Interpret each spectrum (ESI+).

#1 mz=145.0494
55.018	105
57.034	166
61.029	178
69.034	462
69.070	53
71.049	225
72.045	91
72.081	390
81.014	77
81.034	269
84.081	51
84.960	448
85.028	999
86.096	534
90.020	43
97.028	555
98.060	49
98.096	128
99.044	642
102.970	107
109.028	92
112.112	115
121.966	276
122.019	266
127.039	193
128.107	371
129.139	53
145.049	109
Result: Mass differences fit CH2O2 to 99.044, C2H4O2 to 85.028, CH2O2 + H2O to 81.034, C2H2O3 to 71.049. Low-mass fragments fit 127.039 C6H7O3+, 99.044 C5H7O2+, 97.028 C5H5O2+, 85.028 C4H5O2+, 81.034 C5H5O+, 72.045 C3H6NO+, 71.049 C4H7O+, 69.070 C5H9+, 69.034 C4H5O+, 61.029 C2H5O2+, 57.034 C3H5O+, 55.018 C3H3O+. Formula: undetermined. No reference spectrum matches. It comes off at 245 s.

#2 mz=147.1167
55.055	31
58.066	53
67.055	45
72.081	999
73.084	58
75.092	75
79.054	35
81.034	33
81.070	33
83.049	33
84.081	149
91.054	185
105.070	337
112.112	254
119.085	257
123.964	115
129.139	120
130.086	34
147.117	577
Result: Mass differences fit C2H4 to 119.085, C3H6 to 105.070, C4H8 to 91.054. Low-mass fragments fit 119.085 C9H11+, 105.070 C8H9+, 91.054 C7H7+. Possible markers: 91.054 (benzyl or tropylium). Formula: undetermined. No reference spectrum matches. It comes off at 244 s.

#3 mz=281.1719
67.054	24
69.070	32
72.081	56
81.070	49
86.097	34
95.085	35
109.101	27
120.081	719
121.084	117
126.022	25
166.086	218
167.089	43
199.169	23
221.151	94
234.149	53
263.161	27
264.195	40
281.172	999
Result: Mass differences fit C2H4O2 to 221.151. Low-mass fragments fit 120.081 C8H10N+, 81.070 C6H9+, 72.081 C4H10N+. Possible markers: 120.081 (phenylalanine immonium). Formula: undetermined. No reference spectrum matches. It comes off at 245 s.

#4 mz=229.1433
55.055	52	C4H7+
67.055	78	C5H7+
69.070	126	C5H9+
79.054	46	C6H7+
81.070	148	C6H9+
83.086	56	C6H11+
91.054	138	C7H7+
93.070	77	C7H9+
95.085	62	C7H11+
105.070	189	C8H9+
107.085	77	C8H11+
109.065	76	C7H9O+
119.085	98	C9H11+
121.101	64	C9H13+
123.117	116	C9H15+
131.085	61	C10H11+
133.101	735
137.060	183
141.055	68	C7H9O3+
147.117	999	C11H15+
148.120	46
151.075	101	C9H11O2+
151.112	89	C10H15O+
155.070	60	C8H11O3+
165.127	237	C11H17O+
175.112	158	C12H15O+
193.122	589	C12H17O2+
211.133	115	C12H19O3+
Result: Probably FA 12:2;O2, C12H20O4, as [M+H]+. (p = 0.72). It comes off at 244 s.

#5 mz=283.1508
55.055	48	C4H7+
57.070	94	C4H9+
67.055	97	C5H7+
69.070	95	C5H9+
70.065	34
71.049	79	C4H7O+
71.086	44	C5H11+
81.070	165	C6H9+
83.085	75	C6H11+
85.065	149	C5H9O+
86.096	65
89.060	999	C4H9O2+
93.070	45	C7H9+
95.086	83	C7H11+
97.101	51	C7H13+
107.086	45	C8H11+
109.101	53	C8H13+
121.101	49	C9H13+
123.117	86	C9H15+
133.086	433
135.117	53	C10H15+
141.128	200	C9H17O+
163.110	41	C9H16NaO+
177.112	64	C8H17O4+
219.102	41
223.131	134	C11H20NaO3+
247.242	37
283.151	800	C13H24NaO5+ (precursor)
Result: Tentative composition C13H24NaO5+. (p = 0.83). It comes off at 242 s.

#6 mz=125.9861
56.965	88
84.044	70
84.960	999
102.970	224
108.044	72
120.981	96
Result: Likely calcium adduct ion: CaC3H4NO2+. (p = 0.65). It comes off at 246 s.

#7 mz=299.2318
72.081	999	C4H10N+
81.070	30
89.107	115	C4H13N2+
109.101	41	C8H13+
116.071	48	C5H10NO2+
121.101	42	C9H13+
133.101	53
147.117	64	C11H15+
193.122	45
264.195	262	C16H26NO2+
281.222	232	C16H29N2O2+
282.205	230	C16H28NO3+
299.232	345	C16H31N2O3+ (precursor)
Result: A weak lead: FA 12:2;O2 amide of putrescine, C16H30N2O3, [M+H]+. (p = 0.50). It comes off at 242 s.

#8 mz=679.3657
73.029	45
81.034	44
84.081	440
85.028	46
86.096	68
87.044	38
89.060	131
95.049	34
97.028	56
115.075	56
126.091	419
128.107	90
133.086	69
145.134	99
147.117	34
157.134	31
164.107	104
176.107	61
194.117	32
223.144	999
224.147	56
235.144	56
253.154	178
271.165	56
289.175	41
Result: Low-mass fragments fit 164.107 C10H14NO+, 145.134 C7H17N2O+, 128.107 C7H14NO+, 126.091 C7H12NO+, 115.075 C6H11O2+, 97.028 C5H5O2+, 89.060 C4H9O2+, 86.096 C5H12N+, 84.081 C5H10N+. Possible markers: 84.081 (lysine or pipecolate immonium). Tentative formulas, best first: C31H55N2O14+ (score 0.09, explains 97%). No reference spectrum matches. It comes off at 247 s.

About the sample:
Sample origin: Homo sapiens
MS platform: Q Exactive
Study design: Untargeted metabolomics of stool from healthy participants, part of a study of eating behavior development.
Sample: extract: ethanol-water (9:1); clinical group: healthy; method: C18 RP-UHPLC, Q Exactive, positive mode; material: stool
Study: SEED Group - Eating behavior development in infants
Keywords: Metabolomics
